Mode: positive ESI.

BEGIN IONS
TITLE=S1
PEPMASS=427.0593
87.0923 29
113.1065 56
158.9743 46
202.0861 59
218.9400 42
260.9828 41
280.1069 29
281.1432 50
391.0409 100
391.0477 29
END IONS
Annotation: Neutral losses: 2 H2O to 391.0409. RT = 14.2 min Energy setting: 15.

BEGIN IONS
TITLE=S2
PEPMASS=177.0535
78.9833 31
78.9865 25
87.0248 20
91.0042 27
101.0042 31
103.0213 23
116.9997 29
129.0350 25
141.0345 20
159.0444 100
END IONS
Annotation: No annotation. RT = 14.1 min Energy setting: 15.

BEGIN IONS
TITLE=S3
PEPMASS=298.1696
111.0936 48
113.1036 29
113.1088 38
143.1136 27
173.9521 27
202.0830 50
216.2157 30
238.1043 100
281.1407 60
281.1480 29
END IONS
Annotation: Neutral losses: NH3 to 281.1407. RT = 14.3 min Energy setting: 15.

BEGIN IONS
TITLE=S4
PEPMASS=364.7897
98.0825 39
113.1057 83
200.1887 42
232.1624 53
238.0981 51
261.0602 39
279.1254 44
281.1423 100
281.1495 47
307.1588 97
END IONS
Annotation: Not annotated. The spectrum may be mixed. RT = 14.3 min Energy setting: 15.

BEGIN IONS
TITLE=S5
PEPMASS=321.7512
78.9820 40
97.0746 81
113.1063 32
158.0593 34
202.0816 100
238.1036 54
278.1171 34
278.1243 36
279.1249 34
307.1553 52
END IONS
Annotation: Unassigned. The spectrum may be mixed. RT = 14.3 min Energy setting: 15.

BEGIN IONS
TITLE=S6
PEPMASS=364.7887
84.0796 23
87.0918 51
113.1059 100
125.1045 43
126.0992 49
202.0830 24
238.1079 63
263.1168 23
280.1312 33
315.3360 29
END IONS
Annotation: Unassigned. The spectrum may be mixed. RT = 14.2 min Energy setting: 15.

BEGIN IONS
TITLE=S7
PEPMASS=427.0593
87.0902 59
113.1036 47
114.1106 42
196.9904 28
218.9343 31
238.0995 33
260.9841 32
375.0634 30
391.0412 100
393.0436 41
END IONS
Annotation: No confident match or formula. RT = 14.2 min Energy setting: 15.

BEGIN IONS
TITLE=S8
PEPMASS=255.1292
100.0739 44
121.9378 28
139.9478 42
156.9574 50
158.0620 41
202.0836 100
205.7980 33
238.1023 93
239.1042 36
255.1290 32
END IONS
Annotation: Neutral losses: NH3 to 238.1023. RT = 14.1 min Energy setting: 15.

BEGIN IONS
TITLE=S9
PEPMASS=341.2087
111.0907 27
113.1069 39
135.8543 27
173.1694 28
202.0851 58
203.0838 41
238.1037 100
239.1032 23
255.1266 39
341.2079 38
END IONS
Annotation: No confident match or formula. RT = 14.2 min Energy setting: 15.

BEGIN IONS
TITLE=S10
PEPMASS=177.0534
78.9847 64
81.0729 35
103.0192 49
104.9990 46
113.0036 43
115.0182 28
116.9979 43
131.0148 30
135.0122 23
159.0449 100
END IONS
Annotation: No confident match or formula. RT = 14.3 min Energy setting: 15.

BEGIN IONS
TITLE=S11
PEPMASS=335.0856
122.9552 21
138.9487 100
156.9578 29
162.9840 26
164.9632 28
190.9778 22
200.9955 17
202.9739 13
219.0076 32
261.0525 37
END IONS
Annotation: Unknown. RT = 14.3 min Energy setting: 15.

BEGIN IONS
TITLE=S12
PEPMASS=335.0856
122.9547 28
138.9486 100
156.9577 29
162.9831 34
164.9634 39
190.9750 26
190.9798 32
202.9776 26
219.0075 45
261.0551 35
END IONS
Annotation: Unknown. RT = 14.3 min Energy setting: 15.

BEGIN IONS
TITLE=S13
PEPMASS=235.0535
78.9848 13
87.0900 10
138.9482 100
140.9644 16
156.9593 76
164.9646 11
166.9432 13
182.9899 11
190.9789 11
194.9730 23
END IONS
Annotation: No annotation. RT = 14.3 min Energy setting: 15.

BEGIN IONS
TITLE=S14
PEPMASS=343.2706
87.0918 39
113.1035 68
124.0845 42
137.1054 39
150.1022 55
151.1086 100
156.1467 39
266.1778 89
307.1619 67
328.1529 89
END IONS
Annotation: Unassigned. The spectrum may be mixed. RT = 14.3 min Energy setting: 15.

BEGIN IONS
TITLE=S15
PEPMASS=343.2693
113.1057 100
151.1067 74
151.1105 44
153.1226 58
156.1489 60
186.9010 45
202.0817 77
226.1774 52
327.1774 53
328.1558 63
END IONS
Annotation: Unassigned. The spectrum may be mixed. RT = 14.1 min Energy setting: 15.

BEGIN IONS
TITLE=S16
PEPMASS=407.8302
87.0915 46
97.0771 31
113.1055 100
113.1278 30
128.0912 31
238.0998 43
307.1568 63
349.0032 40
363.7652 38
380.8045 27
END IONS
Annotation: Unknown. The spectrum may be mixed. RT = 14.2 min Energy setting: 15.

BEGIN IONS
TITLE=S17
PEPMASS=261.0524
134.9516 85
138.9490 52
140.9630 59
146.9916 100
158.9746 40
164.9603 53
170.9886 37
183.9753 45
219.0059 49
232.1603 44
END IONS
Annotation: Neutral losses: C3H6 to 219.0059. RT = 14.0 min Energy setting: 15.

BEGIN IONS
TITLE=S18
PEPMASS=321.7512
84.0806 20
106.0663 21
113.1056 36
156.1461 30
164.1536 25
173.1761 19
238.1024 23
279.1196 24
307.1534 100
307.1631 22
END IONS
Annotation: Unknown. The spectrum may be mixed. RT = 14.3 min Energy setting: 15.

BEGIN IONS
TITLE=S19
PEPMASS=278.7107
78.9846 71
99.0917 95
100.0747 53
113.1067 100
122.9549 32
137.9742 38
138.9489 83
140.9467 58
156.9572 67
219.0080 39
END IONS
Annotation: Unknown. RT = 14.2 min Energy setting: 15.

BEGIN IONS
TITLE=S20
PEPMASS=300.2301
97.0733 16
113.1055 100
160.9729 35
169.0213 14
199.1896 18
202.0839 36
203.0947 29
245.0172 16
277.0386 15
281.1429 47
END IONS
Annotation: No confident match or formula. RT = 14.2 min Energy setting: 15.

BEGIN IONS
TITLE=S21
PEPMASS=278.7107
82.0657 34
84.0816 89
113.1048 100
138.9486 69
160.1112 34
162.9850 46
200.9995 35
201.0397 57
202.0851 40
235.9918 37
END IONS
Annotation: No confident match or formula. RT = 14.2 min Energy setting: 15.

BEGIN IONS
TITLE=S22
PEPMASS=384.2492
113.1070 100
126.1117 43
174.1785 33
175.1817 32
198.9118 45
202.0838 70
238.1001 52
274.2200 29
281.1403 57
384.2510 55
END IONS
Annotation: Not annotated. RT = 14.1 min Energy setting: 15.

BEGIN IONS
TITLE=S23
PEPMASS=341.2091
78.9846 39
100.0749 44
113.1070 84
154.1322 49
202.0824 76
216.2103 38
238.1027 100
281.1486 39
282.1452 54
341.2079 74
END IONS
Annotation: No annotation. RT = 14.0 min Energy setting: 15.

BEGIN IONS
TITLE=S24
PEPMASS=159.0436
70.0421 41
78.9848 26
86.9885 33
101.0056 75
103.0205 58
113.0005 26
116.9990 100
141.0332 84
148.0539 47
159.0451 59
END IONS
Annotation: Neutral losses: H2O to 141.0332, C2H6O to 113.0005. RT = 14.3 min Energy setting: 15.

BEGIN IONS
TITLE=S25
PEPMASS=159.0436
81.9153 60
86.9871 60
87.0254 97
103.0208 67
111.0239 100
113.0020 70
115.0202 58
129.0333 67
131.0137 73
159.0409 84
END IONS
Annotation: Neutral losses: CH2O to 129.0333, C2H6O to 113.0020. RT = 14.1 min Energy setting: 15.

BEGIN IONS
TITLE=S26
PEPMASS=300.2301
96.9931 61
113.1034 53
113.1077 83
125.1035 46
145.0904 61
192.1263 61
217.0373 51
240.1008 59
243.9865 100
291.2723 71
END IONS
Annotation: Unknown. RT = 14.2 min Energy setting: 15.

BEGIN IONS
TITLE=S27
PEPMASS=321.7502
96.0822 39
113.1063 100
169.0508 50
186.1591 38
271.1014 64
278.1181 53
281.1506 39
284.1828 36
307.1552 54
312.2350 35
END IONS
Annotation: Unassigned. The spectrum may be mixed. RT = 14.1 min Energy setting: 15.

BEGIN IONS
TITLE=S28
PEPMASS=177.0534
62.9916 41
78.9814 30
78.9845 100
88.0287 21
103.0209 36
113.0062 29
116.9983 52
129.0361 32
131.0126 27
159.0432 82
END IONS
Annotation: Neutral losses: H2O to 159.0432, C2H6O to 131.0126. RT = 14.3 min Energy setting: 15.

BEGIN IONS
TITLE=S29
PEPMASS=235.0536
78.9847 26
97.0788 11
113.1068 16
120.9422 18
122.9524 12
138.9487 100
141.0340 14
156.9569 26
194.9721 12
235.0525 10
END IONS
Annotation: Not annotated. RT = 14.1 min Energy setting: 15.

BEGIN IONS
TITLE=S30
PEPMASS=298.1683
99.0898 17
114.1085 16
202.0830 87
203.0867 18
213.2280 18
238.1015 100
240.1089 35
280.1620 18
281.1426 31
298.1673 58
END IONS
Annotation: Neutral losses: NH3 to 281.1426. RT = 14.1 min Energy setting: 15.

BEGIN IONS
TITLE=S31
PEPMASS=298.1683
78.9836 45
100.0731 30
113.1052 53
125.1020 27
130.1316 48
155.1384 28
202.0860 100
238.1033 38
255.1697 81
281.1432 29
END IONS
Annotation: Neutral losses: NH3 to 281.1432. RT = 14.1 min Energy setting: 15.

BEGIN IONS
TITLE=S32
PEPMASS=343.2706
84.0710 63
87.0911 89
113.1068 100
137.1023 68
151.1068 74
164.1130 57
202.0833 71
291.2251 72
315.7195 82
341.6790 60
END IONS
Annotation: Not annotated. The spectrum may be mixed. RT = 14.3 min Energy setting: 15.

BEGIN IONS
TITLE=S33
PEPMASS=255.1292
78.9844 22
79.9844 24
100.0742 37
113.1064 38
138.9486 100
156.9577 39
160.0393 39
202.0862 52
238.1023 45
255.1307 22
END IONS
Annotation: Neutral losses: NH3 to 238.1023. RT = 14.2 min Energy setting: 15.

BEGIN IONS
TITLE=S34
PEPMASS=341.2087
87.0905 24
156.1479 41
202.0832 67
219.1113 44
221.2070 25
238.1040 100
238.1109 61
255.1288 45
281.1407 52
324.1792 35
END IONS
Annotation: Neutral losses: NH3 to 324.1792. RT = 14.2 min Energy setting: 15.

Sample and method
Mass spectrometer: Waters SYNAPT G2-S
